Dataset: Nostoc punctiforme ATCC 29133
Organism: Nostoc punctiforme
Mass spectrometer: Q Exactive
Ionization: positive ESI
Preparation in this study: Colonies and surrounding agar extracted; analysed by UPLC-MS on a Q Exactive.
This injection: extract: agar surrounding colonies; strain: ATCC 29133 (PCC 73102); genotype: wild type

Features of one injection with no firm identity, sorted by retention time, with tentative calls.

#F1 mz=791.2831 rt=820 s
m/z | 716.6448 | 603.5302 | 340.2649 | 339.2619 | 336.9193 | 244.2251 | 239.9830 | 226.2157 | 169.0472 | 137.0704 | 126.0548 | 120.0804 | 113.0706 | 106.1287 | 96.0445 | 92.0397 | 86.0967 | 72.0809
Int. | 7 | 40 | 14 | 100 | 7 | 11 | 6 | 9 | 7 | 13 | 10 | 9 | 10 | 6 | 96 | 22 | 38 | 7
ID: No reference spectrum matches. No confident formula. Fragments with one fitting formula: 120.0804 C8H10N+, 113.0706 C5H9N2O+, 96.0445 C5H6NO+, 86.0967 C5H12N+, 72.0809 C4H10N+.

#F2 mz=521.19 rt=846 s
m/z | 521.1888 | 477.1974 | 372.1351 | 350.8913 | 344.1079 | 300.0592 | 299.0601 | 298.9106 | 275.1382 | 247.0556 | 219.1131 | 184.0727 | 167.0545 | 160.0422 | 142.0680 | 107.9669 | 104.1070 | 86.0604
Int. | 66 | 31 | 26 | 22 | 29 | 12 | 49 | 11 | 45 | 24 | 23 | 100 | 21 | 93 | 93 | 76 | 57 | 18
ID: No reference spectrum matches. No confident formula. Fragments with one fitting formula: 104.1070 C5H14NO+, 86.0604 C4H8NO+.

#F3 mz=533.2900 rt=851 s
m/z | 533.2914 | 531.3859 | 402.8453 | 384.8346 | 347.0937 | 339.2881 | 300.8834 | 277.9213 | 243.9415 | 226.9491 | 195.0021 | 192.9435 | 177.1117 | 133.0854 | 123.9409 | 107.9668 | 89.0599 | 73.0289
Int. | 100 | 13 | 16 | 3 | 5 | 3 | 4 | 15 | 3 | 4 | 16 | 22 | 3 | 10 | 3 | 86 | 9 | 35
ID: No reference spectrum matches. No confident formula. Fragments with one fitting formula: 89.0599 C4H9O2+, 73.0289 C3H5O2+.

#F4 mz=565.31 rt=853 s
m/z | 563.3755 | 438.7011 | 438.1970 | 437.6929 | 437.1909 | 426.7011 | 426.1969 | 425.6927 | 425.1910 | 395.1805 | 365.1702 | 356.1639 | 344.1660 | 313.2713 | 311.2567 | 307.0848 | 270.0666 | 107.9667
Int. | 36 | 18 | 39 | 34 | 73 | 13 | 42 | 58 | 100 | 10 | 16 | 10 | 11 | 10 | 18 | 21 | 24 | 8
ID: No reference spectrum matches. No confident formula.

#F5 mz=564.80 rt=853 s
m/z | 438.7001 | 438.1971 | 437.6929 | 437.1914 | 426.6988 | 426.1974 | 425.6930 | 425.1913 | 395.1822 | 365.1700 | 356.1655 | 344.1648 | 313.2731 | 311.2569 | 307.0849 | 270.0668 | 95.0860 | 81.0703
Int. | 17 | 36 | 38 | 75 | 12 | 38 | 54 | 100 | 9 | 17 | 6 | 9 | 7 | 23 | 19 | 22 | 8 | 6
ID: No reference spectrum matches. No confident formula. Fragments with one fitting formula: 95.0860 C7H11+, 81.0703 C6H9+.

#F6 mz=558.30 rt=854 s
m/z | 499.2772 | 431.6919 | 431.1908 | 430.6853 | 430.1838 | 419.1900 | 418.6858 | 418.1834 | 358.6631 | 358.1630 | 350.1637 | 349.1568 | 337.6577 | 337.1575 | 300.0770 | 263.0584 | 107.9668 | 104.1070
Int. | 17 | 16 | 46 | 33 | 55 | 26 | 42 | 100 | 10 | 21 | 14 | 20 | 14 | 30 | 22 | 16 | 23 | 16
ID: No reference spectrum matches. No confident formula. Fragments with one fitting formula: 104.1070 C5H14NO+.

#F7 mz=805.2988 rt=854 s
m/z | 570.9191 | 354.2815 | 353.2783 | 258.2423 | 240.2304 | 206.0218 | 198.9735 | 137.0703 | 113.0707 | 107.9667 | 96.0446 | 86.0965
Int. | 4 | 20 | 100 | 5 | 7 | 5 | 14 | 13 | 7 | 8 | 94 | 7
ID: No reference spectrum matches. No confident formula. Fragments with one fitting formula: 113.0707 C5H9N2O+, 96.0446 C5H6NO+, 86.0965 C5H12N+.

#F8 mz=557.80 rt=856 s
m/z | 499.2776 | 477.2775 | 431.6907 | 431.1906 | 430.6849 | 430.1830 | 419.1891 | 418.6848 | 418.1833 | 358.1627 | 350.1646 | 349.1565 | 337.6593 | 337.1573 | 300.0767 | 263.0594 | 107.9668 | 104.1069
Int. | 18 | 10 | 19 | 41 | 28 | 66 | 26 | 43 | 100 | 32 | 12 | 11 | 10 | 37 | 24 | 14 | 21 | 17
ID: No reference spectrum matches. No confident formula. Fragments with one fitting formula: 104.1069 C5H14NO+.

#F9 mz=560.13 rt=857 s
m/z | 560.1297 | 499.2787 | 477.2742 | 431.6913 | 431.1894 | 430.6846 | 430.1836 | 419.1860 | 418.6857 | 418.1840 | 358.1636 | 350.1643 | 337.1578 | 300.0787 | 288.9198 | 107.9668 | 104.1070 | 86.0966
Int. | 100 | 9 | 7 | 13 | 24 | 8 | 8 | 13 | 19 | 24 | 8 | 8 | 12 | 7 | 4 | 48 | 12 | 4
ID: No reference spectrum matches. No confident formula. Fragments with one fitting formula: 104.1070 C5H14NO+, 86.0966 C5H12N+.

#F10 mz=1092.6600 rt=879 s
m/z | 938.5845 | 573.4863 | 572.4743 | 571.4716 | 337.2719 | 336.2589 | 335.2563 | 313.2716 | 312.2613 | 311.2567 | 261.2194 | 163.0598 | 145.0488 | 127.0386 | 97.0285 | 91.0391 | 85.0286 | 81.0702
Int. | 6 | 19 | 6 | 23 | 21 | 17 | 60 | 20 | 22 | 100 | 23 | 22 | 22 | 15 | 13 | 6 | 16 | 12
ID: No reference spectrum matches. No confident formula. Fragments with one fitting formula: 97.0285 C5H5O2+, 91.0391 C3H7O3+, 85.0286 C4H5O2+, 81.0702 C6H9+.

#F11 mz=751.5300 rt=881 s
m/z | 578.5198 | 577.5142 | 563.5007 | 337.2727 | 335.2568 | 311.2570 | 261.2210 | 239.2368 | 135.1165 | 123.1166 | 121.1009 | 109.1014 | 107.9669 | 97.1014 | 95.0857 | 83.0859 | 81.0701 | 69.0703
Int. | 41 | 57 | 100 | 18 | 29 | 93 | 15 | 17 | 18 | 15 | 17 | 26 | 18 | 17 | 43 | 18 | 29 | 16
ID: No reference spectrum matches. No confident formula. Fragments with one fitting formula: 135.1165 C10H15+, 123.1166 C9H15+, 121.1009 C9H13+, 109.1014 C8H13+, 97.1014 C7H13+, 95.0857 C7H11+, 83.0859 C6H11+, 81.0701 C6H9+, 69.0703 C5H9+.

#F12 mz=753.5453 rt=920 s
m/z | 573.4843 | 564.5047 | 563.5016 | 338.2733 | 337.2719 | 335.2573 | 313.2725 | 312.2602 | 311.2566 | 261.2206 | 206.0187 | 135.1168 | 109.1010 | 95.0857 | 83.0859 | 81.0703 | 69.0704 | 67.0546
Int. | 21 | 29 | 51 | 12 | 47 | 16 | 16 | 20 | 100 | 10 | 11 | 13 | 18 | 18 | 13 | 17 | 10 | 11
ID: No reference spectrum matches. No confident formula. Fragments with one fitting formula: 135.1168 C10H15+, 109.1010 C8H13+, 95.0857 C7H11+, 83.0859 C6H11+, 81.0703 C6H9+, 69.0704 C5H9+, 67.0546 C5H7+.

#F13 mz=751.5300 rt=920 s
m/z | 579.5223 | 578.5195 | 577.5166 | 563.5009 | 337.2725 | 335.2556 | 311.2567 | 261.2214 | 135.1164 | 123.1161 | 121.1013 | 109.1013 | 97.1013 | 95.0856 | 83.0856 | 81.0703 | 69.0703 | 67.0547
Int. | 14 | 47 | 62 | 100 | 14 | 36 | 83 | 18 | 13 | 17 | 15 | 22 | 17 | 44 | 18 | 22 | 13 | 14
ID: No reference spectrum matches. No confident formula. Fragments with one fitting formula: 121.1013 C9H13+, 109.1013 C8H13+, 97.1013 C7H13+, 95.0856 C7H11+, 83.0856 C6H11+, 81.0703 C6H9+, 69.0703 C5H9+, 67.0547 C5H7+.

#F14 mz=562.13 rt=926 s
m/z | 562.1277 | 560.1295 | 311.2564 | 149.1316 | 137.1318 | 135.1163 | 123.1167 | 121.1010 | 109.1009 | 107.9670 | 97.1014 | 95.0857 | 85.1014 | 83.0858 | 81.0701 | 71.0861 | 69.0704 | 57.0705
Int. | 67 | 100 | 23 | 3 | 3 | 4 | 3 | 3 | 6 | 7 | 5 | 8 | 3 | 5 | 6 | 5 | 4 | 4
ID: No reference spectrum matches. No confident formula. Fragments with one fitting formula: 109.1009 C8H13+, 95.0857 C7H11+, 83.0858 C6H11+, 81.0701 C6H9+.

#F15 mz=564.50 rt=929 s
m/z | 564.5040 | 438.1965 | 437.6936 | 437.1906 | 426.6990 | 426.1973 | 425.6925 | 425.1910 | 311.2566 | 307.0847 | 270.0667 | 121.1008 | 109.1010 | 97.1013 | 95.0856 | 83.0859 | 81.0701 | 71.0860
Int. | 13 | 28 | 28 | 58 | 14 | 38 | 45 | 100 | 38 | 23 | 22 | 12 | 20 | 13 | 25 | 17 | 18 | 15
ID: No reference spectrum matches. No confident formula. Fragments with one fitting formula: 121.1008 C9H13+, 109.1010 C8H13+, 97.1013 C7H13+, 95.0856 C7H11+, 83.0859 C6H11+, 81.0701 C6H9+, 71.0860 C5H11+.
